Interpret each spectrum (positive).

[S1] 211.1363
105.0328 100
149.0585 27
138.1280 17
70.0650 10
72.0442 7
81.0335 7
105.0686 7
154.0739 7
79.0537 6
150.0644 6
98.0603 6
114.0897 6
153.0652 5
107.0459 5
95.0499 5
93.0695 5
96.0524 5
No annotation. tR 295 s.

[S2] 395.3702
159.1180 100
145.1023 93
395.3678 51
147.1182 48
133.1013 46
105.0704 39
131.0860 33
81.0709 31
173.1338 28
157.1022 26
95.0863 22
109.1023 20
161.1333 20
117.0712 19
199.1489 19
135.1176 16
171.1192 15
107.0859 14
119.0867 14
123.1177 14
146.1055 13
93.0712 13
C29H47+; most likely C29H50O2 as [M+H-2H2O]+. No structure assigned. tR 462 s.

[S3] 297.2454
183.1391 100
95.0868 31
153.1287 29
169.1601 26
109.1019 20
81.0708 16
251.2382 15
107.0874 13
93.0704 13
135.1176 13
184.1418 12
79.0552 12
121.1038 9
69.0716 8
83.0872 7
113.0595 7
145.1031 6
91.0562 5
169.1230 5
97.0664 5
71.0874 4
Fragments with one fitting formula: 93.0704 C7H9+, 81.0708 C6H9+, 79.0552 C6H7+. tR 422 s.

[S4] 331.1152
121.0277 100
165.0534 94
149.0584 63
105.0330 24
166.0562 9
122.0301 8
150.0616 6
Ion formula probably C18H19O6+. A better scan would help confirm this. tR 307 s.

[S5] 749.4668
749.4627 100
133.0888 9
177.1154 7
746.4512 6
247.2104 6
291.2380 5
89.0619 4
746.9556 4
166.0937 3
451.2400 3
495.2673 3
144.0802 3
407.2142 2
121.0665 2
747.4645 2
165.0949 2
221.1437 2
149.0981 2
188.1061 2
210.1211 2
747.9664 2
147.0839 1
Fragments with one fitting formula: 144.0802 C10H10N+. tR 414 s.

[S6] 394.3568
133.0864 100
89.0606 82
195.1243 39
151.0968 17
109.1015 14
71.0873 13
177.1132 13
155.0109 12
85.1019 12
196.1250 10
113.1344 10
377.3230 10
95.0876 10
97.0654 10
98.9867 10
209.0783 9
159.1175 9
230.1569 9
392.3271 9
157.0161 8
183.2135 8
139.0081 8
Fragments with one fitting formula: 159.1175 C12H15+, 133.0864 C6H13O3+, 109.1015 C8H13+, 97.0654 C6H9O+, 89.0606 C4H9O2+, 85.1019 C6H13+. tR 455 s.

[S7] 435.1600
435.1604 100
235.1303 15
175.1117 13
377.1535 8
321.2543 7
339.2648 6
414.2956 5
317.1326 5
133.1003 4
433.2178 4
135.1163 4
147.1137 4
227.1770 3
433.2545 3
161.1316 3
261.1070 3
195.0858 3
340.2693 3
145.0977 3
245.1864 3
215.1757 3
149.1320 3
Ion formula probably C20H28NaO9+. A better scan would help confirm this. Confidence 0.67. tR 286 s.
Peaks: m/z 435.1604 C20H28NaO9+ (precursor) | m/z 235.1303 C12H20NaO3+ | m/z 195.0858 C7H15O6+ | m/z 175.1117 C12H15O+ | m/z 161.1316 C12H17+ | m/z 149.1320 C11H17+ | m/z 135.1163 C10H15+ | m/z 133.1003 C10H13+

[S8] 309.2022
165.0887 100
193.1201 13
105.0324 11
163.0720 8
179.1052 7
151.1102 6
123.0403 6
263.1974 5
No annotation. tR 384 s.

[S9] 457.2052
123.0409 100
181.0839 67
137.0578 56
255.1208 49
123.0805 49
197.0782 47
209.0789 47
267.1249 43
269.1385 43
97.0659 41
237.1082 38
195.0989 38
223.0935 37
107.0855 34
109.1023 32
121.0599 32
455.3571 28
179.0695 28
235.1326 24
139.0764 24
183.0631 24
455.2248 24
Ion formula probably C20H34NaO10+. The call may need more than this one scan. Confidence 0.67. tR 527 s.
Peaks: m/z 269.1385 C14H21O5+ | m/z 255.1208 C11H20NaO5+ | m/z 237.1082 C11H18NaO4+ | m/z 235.1326 C14H19O3+ | m/z 223.0935 C10H16NaO4+ | m/z 209.0789 C9H14NaO4+ | m/z 197.0782 C8H14NaO4+ | m/z 195.0989 C9H16NaO3+ | m/z 183.0631 C7H12NaO4+ | m/z 181.0839 C8H14NaO3+ | m/z 179.0695 C10H11O3+ | m/z 137.0578 C6H10NaO2+ | m/z 123.0805 C8H11O+ | m/z 123.0409 C5H8NaO2+ | m/z 107.0855 C8H11+

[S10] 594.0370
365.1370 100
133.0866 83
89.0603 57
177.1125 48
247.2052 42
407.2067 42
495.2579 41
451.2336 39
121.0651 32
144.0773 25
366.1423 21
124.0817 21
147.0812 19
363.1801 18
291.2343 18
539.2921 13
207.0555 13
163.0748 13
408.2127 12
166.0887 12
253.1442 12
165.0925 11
Fragments with one fitting formula: 133.0866 C6H13O3+, 121.0651 C8H9O+, 89.0603 C4H9O2+. tR 410 s.

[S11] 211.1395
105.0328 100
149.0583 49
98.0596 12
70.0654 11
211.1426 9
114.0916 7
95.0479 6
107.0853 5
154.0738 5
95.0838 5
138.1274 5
Not annotated. tR 298 s.

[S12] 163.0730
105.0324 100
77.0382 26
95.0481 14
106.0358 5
Fragments with one fitting formula: 77.0382 C6H5+. tR 402 s.

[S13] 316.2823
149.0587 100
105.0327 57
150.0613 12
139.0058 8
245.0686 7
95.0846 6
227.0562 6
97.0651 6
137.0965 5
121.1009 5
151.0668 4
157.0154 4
Ion formula probably C18H38NO3+. tR 337 s.

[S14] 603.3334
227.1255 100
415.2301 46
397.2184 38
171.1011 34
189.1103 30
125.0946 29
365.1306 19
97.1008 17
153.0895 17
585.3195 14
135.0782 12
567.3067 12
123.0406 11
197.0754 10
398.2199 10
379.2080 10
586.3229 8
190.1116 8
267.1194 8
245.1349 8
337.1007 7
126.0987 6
Ion formula probably C30H51O12+. A better scan would help confirm this. tR 349 s.

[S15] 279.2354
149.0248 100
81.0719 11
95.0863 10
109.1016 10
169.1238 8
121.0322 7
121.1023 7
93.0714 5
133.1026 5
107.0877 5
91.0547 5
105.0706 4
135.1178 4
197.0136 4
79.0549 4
Unknown. tR 418 s.

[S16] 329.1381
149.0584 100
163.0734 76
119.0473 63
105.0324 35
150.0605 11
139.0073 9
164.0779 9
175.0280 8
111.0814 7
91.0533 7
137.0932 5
Ion formula probably C19H21O5+. The call may need more than this one scan. Much of the strong signal is not assigned to this ion. tR 381 s.

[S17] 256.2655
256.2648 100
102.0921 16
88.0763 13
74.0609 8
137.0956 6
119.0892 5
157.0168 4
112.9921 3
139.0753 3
[M+H]+ of C16H33NO; a weak lead is Palmitamide, CCCCCCCCCCCCCCCC(N)=O or something close to it. A better scan would help confirm this. Confidence 0.55. tR 467 s.
Peaks: m/z 256.2648 C16H34NO+ (precursor) | m/z 102.0921 C5H12NO+ | m/z 88.0763 C4H10NO+ | m/z 74.0609 C3H8NO+
Structure candidates for C16H33NO [M+H]+, most likely first: Palmitamide, CCCCCCCCCCCCCCCC(N)=O: 0.55 | other: 0.45

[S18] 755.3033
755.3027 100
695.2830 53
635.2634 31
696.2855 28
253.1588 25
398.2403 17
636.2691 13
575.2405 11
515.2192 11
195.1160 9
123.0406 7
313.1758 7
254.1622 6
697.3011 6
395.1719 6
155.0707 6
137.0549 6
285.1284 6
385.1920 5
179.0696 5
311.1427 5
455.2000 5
Losses from the precursor: C2H4O2 to 695.2830, C6H12O6 to 575.2405. Fragments with one fitting formula: 155.0707 C8H11O3+. tR 332 s.

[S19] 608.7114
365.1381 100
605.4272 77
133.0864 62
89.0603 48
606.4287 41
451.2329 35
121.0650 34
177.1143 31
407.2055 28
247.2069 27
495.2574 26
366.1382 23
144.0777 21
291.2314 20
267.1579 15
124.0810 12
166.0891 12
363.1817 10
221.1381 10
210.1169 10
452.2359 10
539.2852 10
Fragments with one fitting formula: 133.0864 C6H13O3+, 89.0603 C4H9O2+. tR 411 s.

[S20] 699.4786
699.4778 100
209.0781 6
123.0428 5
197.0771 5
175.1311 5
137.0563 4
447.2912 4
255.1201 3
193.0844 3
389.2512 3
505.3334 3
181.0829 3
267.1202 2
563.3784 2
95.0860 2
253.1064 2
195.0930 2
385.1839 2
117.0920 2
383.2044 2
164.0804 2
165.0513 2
Fragments with one fitting formula: 117.0920 C6H13O2+, 95.0860 C7H11+. tR 534 s.

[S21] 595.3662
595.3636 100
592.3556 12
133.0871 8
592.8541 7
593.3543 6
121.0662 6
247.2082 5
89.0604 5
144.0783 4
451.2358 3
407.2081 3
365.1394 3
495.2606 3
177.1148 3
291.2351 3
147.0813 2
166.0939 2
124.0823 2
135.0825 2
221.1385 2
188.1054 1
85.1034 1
Fragments with one fitting formula: 89.0604 C4H9O2+. tR 419 s.

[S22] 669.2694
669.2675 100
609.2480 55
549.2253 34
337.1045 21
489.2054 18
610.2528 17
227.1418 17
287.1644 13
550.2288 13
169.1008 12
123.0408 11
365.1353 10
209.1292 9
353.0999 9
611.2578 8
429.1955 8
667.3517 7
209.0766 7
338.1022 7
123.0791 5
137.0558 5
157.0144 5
Ion formula probably C30H46NaO15+. A better scan would help confirm this. Confidence 0.58. tR 319 s.
Peaks: m/z 669.2675 C30H46NaO15+ (precursor) | m/z 609.2480 C28H42NaO13+ (C2H4O2 lost) | m/z 429.1955 C17H33O12+ | m/z 287.1644 C18H23O3+ | m/z 169.1008 C13H13+ | m/z 123.0791 C6H12NaO+ | m/z 123.0408 C5H8NaO2+

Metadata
Organism: Homo sapiens
Instrument: maXis
Study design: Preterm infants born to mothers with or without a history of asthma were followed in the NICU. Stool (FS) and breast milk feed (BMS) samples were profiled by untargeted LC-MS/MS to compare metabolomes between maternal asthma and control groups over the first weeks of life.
Method: C18 RP-UHPLC, positive mode, Bruker maXis
Material: infant stool
Clinical group: preterm infant
Project: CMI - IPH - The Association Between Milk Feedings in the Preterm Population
